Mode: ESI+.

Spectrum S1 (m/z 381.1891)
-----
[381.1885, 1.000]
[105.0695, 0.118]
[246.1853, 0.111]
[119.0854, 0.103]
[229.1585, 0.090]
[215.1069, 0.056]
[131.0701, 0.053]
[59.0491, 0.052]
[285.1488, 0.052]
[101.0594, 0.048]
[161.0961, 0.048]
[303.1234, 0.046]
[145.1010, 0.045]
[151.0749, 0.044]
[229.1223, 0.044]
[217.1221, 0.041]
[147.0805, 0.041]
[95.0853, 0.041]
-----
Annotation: Low-mass fragments fit 145.1010 C11H13+, 131.0701 C6H11O3+, 119.0854 C9H11+, 105.0695 C8H9+, 101.0594 C5H9O2+, 95.0853 C7H11+, 59.0491 C3H7O+. Retention time: 621 s.

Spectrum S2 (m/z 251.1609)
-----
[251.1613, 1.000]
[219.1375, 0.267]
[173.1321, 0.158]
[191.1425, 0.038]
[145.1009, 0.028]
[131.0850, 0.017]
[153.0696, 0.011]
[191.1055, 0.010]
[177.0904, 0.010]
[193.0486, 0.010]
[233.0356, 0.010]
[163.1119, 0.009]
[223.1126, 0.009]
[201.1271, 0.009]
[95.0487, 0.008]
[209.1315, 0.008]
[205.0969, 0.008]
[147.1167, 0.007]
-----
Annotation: Not annotated. Retention time: 940 s.

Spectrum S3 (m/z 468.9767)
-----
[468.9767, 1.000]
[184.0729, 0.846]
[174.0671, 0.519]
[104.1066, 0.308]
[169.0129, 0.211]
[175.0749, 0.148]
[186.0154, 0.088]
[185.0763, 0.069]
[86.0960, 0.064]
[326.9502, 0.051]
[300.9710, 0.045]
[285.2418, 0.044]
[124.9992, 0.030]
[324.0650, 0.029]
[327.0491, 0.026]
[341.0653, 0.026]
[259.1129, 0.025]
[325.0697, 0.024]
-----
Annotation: Low-mass fragments fit 104.1066 C5H14NO+, 86.0960 C5H12N+. Retention time: 1002 s.

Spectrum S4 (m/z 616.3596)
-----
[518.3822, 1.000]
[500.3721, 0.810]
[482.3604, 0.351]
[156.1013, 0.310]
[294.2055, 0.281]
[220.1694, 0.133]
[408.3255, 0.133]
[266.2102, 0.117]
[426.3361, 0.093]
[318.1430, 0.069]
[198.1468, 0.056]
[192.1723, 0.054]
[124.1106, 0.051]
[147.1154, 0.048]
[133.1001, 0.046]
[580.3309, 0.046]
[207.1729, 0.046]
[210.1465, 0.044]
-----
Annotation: Losses from the precursor: H3PO4 to 518.3822. Low-mass fragments fit 156.1013 C8H14NO2+. Retention time: 1018 s.

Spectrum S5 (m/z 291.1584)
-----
[263.1637, 1.000] C16H23O3+ (CO lost)
[249.1844, 0.131]
[207.1012, 0.104] C12H15O3+ (C5H8O lost)
[189.0728, 0.044]
[203.0881, 0.036]
[217.1028, 0.025]
[181.0672, 0.021]
-----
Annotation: Ion formula probably C17H23O4+. This ion alone may not settle the call. Estimated probability 0.50. Retention time: 1082 s.

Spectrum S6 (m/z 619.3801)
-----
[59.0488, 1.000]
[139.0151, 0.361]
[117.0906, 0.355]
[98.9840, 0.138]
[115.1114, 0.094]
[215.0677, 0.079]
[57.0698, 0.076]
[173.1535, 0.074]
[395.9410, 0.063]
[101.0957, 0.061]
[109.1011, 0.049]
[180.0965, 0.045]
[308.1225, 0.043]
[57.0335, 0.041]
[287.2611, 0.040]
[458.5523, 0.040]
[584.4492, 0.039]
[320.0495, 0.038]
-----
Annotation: Low-mass fragments fit 173.1535 C10H21O2+, 117.0906 C6H13O2+, 115.1114 C7H15O+, 101.0957 C6H13O+, 59.0488 C3H7O+, 57.0698 C4H9+. Formula candidates: C33H56NaO9+ (77% of fragment height). Retention time: 1099 s.

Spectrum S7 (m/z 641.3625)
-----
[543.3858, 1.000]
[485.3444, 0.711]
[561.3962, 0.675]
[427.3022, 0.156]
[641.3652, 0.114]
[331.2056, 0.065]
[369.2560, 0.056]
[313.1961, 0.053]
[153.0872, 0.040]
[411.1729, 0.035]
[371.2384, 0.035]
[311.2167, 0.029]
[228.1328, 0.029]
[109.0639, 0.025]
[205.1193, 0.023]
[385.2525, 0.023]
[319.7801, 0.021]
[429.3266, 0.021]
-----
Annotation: Losses from the precursor: HPO3 to 561.3962, H3PO4 to 543.3858. Retention time: 1101 s.

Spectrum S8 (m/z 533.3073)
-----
[533.3080, 1.000] precursor
[447.2344, 0.931] C23H36NaO7+ (C5H10O lost)
[409.1822, 0.354] C19H30NaO8+
[357.2033, 0.342] C20H30NaO4+
[443.2746, 0.326] C25H40NaO5+ (C3H6O3 lost)
[253.1049, 0.253] C11H18NaO5+
[323.1451, 0.240] C15H24NaO6+
[303.1929, 0.205] C17H28NaO3+
[319.1513, 0.175] C16H24NaO5+
[281.0982, 0.102] C12H18NaO6+
[209.0775, 0.100] C9H14NaO4+
[217.1198, 0.065] C12H18NaO2+
[210.8107, 0.041]
[55.9402, 0.030]
[137.1322, 0.029]
[316.3213, 0.029]
[182.1744, 0.029]
[112.1166, 0.028]
-----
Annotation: Ion formula probably C28H46NaO8+. Estimated probability 0.80. Retention time: 1162 s.

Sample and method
Source given for the study: environmental samples
Acquired on: Q Exactive
Preparation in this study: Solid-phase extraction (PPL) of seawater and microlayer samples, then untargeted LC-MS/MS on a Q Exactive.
Extract: solid-phase extraction (PPL)
Material: dissolved organic matter
Setting: seaspray mesocosm
Data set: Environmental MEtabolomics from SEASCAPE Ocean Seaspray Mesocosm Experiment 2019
